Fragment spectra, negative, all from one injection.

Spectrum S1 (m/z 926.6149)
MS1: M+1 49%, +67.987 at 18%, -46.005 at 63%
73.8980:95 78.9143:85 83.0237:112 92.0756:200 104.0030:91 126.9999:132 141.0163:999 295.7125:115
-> Best ion formula, uncertain: C50H89NO12P-. This ion alone may not settle the call. Much of the strong signal is not assigned to this ion. Elutes at 849 s. CE 24.

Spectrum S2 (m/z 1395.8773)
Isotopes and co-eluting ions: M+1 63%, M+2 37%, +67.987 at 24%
101.0234:188 104.9419:155 113.0233:289 161.0452:380[C6H9O5-] 179.0556:165[C6H11O6-] 294.8314:148 494.3455:145 646.6023:154 701.5084:174 766.0072:173 983.8645:166 1116.1180:158 1253.1283:169 1335.8467:999[C69H123O24- (loss of CH4N2O)] 1336.8424:498[C68H122NO24- (loss of C2H5NO)]
-> Best ion formula, uncertain: C70H127N2O25-. This ion alone may not settle the call. (p = 0.66). Elutes at 852 s. CE 24.

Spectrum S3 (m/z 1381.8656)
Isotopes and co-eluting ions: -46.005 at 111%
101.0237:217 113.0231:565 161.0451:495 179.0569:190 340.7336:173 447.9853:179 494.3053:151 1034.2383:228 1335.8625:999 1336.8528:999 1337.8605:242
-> Best ion formula, uncertain: C69H125N2O25-. This ion alone may not settle the call. Elutes at 853 s. CE 24.

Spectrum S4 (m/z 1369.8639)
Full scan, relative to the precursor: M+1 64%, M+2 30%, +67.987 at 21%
94.9120:128 113.0233:283 119.0340:206 127.1218:155 161.0449:347[C6H9O5-] 215.0246:148 317.3340:150 441.1181:151 896.7443:171[C49H102NO12-] 973.2389:207 1302.2339:180 1309.8502:999[C67H123NO23-•] 1310.8234:431[C66H120NO24- (loss of C2H5NO)]
-> Best ion formula, uncertain: C68H125N2O25-. This ion alone may not settle the call. (p = 0.65). Elutes at 859 s. CE 24.

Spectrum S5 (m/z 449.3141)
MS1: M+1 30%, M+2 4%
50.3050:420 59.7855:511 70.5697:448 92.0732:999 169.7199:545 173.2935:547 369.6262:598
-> Best ion formula, uncertain: C23H45O8-. May be an in-source fragment. Much of the strong signal is not assigned to this ion. Elutes at 860 s. CE 24.

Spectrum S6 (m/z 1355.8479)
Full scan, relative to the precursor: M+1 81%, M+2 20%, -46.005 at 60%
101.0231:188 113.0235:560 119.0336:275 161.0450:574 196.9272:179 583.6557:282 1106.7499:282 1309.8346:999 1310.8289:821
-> Best ion formula, uncertain: C67H123N2O25-. Elutes at 861 s. CE 24.

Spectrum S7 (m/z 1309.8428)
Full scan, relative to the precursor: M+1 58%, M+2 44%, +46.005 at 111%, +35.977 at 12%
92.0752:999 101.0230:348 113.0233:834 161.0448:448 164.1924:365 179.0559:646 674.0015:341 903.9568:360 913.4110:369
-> Ion C66H121N2O23-, likely [M-H]- of C66H122N2O23; structure open. Elutes at 862 s. CE 24.

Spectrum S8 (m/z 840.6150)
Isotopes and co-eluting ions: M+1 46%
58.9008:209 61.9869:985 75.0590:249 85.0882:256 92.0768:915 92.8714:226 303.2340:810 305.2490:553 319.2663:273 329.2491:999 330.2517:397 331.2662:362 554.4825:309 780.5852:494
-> Best ion formula, uncertain: C47H87NO9P-. Elutes at 866 s. CE 24.

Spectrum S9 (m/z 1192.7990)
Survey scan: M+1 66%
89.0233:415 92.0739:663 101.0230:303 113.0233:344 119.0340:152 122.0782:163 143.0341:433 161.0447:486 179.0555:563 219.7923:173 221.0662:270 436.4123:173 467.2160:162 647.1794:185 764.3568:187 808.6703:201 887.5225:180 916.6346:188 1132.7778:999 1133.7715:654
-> Composition C62H114NO20-; not identified further. This scan alone may not settle the call. Elutes at 867 s. CE 24.

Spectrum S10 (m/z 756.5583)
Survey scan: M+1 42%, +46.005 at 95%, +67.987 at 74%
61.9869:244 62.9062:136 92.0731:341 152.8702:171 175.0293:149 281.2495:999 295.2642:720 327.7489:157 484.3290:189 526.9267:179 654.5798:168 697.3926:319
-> Composition C42H79NO8P-; not identified further. Elutes at 869 s. CE 24.

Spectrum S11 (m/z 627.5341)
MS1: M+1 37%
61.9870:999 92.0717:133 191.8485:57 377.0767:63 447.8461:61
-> Likely inorganic or metal-containing ion. (p = 0.65). Elutes at 869 s. CE 24.

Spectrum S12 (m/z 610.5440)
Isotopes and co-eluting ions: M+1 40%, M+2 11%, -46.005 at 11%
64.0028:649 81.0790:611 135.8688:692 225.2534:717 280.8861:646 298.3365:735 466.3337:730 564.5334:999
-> Best ion formula, uncertain: C37H72NO5-. Much of the strong signal is not assigned to this ion. Elutes at 870 s. CE 24.

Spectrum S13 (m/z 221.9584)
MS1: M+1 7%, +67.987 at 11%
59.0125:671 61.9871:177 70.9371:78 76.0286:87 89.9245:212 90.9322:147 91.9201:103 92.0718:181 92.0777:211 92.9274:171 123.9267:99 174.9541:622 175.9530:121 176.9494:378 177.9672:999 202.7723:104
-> Likely inorganic or metal-containing ion. (p = 0.80). Elutes at 870 s. CE 24.

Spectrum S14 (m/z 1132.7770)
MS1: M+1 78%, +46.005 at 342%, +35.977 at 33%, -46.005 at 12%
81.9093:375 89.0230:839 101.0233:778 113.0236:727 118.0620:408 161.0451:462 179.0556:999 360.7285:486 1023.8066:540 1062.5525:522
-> Best ion formula, uncertain: C60H110NO18-. Elutes at 870 s. CE 24.

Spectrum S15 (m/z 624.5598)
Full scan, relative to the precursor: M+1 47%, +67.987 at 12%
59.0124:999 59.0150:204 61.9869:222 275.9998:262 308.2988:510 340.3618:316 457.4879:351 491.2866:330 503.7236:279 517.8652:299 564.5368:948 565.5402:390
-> Composition C38H74NO5-; not identified further. Elutes at 872 s. CE 24.

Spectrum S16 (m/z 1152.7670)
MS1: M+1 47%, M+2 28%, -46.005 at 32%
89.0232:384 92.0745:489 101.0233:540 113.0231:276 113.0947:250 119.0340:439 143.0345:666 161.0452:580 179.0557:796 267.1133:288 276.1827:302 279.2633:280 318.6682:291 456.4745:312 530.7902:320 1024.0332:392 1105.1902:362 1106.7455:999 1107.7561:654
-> Best ion formula, uncertain: C59H110NO20-. Elutes at 874 s. CE 24.

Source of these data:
Organism: Homo sapiens
MS platform: Thermo Q Exactive Orbitrap
Genotype: IFITM3 overexpression
Material: cultured cells
Strain: THP1
Sample: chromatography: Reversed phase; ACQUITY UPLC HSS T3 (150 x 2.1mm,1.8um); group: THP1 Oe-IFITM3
Data set: IFN-inducible phospholipid levels govern endosomal antiviral immunity
